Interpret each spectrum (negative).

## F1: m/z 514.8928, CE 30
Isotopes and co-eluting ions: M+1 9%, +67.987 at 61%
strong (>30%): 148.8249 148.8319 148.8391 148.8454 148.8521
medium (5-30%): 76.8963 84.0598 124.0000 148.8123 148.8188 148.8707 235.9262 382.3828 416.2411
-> Reads as inorganic or metal-containing ion. tR 32 s.

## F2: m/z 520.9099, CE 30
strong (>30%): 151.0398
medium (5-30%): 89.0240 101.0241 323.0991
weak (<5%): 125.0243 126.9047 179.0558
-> No confident match or formula. tR 34 s.

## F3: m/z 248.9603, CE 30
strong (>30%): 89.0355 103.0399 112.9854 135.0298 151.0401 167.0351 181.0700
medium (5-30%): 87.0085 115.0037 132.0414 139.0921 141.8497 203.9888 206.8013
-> No confident match or formula. tR 34 s.

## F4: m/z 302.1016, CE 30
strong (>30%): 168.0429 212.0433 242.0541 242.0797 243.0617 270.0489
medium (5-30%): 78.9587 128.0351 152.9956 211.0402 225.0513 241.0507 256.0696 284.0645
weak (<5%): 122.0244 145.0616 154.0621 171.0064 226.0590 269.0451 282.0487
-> Best ion formula, uncertain: C9H21NO8P-. The spectrum may be mixed. tR 44 s.

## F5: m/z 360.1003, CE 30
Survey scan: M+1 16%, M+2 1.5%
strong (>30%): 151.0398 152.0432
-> The ion is C15H19O10-. What was isolated is the M+1 isotope of that ion. tR 46 s.

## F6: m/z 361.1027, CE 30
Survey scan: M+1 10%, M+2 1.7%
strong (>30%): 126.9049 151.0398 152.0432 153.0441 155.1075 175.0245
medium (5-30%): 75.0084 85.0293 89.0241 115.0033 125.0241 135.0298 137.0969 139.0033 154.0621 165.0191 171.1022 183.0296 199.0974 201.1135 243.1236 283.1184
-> Unassigned. tR 46 s.

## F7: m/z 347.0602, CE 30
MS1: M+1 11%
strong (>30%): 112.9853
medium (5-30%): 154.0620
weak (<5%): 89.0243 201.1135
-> Best ion formula, uncertain: C11H14F3O9-. This ion alone may not settle the call. tR 46 s.
Peak formulas, by exact mass: 112.9853 = C2F3O2-; 89.0243 = C3H5O3-

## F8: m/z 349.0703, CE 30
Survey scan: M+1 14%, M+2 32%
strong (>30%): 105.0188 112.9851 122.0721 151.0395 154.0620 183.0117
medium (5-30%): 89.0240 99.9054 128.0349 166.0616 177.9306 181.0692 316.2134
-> Best ion formula, uncertain: C14H18ClO8-. A better scan would help confirm this. tR 46 s.

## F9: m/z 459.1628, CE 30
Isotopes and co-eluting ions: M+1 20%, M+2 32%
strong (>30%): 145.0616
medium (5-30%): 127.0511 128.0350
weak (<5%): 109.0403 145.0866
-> Candidate ion formulas, none certain: C19H27N2O11- (score 0.62, explains 82%). If right, neutral C19H28N2O11, [M-H]-. Assuming C19H27N2O11-: main product ions: 145.0866 C7H13O3-, 145.0616 C5H9N2O3-, 128.0350 C5H6NO3-, 127.0511 C5H7N2O2-. tR 48 s.

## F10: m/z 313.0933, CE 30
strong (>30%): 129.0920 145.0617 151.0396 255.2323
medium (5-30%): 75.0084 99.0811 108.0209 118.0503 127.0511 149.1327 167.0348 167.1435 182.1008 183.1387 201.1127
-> The ion is C14H17O8-. This ion alone may not settle the call. The spectrum may be mixed. tR 48 s.

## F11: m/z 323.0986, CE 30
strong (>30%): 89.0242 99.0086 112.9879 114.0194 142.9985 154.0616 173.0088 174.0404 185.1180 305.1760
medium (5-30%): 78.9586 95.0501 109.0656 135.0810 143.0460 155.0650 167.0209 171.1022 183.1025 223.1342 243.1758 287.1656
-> Best ion formula, uncertain: C12H19O10-. The spectrum may be mixed. tR 50 s.
Peak formulas, by exact mass: 183.1025 = C10H15O3-; 173.0088 = C6H5O6-; 171.1022 = C9H15O3-; 142.9985 = C5H3O5-; 135.0810 = C9H11O-; 112.9879 = C4HO4-; 109.0656 = C7H9O-; 99.0086 = C4H3O3-; 95.0501 = C6H7O-; 89.0242 = C3H5O3-

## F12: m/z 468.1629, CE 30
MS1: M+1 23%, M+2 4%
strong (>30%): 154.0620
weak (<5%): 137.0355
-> Candidate ion formulas, none certain: C20H26N3O10- (score 0.88, explains 100%); C21H30N3O5S2- (score 0.08, explains 100%). If right, neutral C20H27N3O10, [M-H]-. Assuming C20H26N3O10-: assigned ions: 154.0620 C6H8N3O2-, 137.0355 C6H5N2O2-. tR 51 s.

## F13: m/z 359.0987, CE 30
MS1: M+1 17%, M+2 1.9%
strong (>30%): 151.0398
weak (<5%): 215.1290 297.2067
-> Tentatively COC(=O)c1ccc(OC2OC(CO)C(O)C(O)C2O)cc1 or a related isomer (C14H18O8, [M+HCOO]-). Class: Organooxygen compounds. tR 53 s.
Peak formulas, by exact mass: 151.0398 = C8H7O3-
Possible structures for C14H18O8 [M+HCOO]- (probability): 66% COC(=O)c1ccc(OC2OC(CO)C(O)C(O)C2O)cc1; 34% something else

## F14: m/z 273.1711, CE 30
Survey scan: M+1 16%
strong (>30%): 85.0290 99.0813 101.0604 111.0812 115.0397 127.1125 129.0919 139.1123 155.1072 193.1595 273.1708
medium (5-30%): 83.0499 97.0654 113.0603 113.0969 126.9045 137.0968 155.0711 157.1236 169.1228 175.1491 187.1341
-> A weak lead: FA 14:1;O3, C14H26O5, [M-H]-. tR 53 s.
Peak formulas, by exact mass: 273.1708 = C14H25O5- (precursor); 193.1595 = C13H21O- loss of CH4O4; 187.1341 = C10H19O3- loss of C4H6O2; 175.1491 = C13H19- loss of CH6O5; 169.1228 = C10H17O2-; 157.1236 = C9H17O2-; 155.1072 = C9H15O2-; 155.0711 = C8H11O3-; 139.1123 = C9H15O-; 137.0968 = C9H13O-; 129.0919 = C7H13O2-; 127.1125 = C8H15O-; 115.0397 = C5H7O3-; 113.0969 = C7H13O-; 113.0603 = C6H9O2-; 111.0812 = C7H11O-; 101.0604 = C5H9O2-; 99.0813 = C6H11O-; 97.0654 = C6H9O-; 85.0290 = C4H5O2-; 83.0499 = C5H7O-

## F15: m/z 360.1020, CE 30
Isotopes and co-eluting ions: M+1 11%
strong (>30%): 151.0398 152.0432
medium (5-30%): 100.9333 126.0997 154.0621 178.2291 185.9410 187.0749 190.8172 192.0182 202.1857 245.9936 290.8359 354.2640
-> The ion is C15H19O10-. What was isolated is the M+1 isotope of that ion. tR 53 s.

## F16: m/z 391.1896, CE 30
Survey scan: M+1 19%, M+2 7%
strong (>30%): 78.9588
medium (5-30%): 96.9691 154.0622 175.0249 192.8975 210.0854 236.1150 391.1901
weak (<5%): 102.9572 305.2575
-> Best ion formula, uncertain: C18H32O7P-. tR 55 s.
Peak formulas, by exact mass: 391.1901 = C18H32O7P- (precursor); 96.9691 = H2O4P-; 78.9588 = O3P-

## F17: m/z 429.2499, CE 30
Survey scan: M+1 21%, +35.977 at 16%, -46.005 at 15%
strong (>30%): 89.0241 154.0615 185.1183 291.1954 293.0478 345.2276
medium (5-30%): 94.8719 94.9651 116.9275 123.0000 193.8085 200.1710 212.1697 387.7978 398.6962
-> Best ion formula, uncertain: C22H37O8-. A better scan would help confirm this. Some main peaks are unassigned, so the spectrum may be mixed. tR 56 s.

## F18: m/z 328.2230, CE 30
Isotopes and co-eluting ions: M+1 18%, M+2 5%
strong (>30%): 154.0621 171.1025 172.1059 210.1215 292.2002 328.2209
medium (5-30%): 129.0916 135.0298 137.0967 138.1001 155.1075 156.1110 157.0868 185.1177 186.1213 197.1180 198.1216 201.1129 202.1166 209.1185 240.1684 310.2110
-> Best ion formula, uncertain: C18H31O5-. What was isolated is the M+1 isotope of that ion. tR 56 s.

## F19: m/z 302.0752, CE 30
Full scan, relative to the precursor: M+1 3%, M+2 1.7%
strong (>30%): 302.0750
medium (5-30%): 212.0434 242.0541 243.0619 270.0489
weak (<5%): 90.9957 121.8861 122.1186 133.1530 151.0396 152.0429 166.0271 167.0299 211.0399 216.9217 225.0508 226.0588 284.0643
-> Best ion formula, uncertain: C16H13O6-. What was isolated is the M+1 isotope of that ion. tR 57 s.

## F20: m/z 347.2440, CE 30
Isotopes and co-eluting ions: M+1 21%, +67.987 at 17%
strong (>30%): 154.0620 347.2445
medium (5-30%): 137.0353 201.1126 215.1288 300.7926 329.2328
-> Likely formula C18H36O6 ([M-H]-, ion C18H35O6-). tR 57 s.

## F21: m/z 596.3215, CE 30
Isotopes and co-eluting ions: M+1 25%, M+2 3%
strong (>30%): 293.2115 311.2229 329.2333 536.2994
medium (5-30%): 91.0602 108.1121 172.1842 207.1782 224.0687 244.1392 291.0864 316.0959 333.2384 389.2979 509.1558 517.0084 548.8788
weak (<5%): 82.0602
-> A weak lead: LPC 18:2;O2, C26H50NO9P, [M+HCOO]-. tR 57 s.
Peak formulas, by exact mass: 536.2994 = C25H47NO9P- loss of C2H4O2; 329.2333 = C18H33O5-; 316.0959 = C13H19NO6P-; 311.2229 = C18H31O4-; 293.2115 = C18H29O3-; 291.0864 = C15H15O6-; 224.0687 = C7H15NO5P-

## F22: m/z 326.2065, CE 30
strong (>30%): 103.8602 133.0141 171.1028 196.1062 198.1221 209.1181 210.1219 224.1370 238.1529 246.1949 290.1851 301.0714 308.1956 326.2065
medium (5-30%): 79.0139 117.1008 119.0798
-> Best ion formula, uncertain: C18H29O5-. What was isolated is the M+1 isotope of that ion. tR 57 s.

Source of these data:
Organism: Helicoverpa armigera
Mass spectrometer: Thermo Fusion Tribrid Orbitrap
Study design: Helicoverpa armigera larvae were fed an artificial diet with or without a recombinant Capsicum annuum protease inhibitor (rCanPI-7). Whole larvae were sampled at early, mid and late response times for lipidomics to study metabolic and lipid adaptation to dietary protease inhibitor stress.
Method: negative mode
Treatment: artificial diet (control)
Time: early response (0.5-6 h)
Medium: artificial diet
Material: whole larvae
Title: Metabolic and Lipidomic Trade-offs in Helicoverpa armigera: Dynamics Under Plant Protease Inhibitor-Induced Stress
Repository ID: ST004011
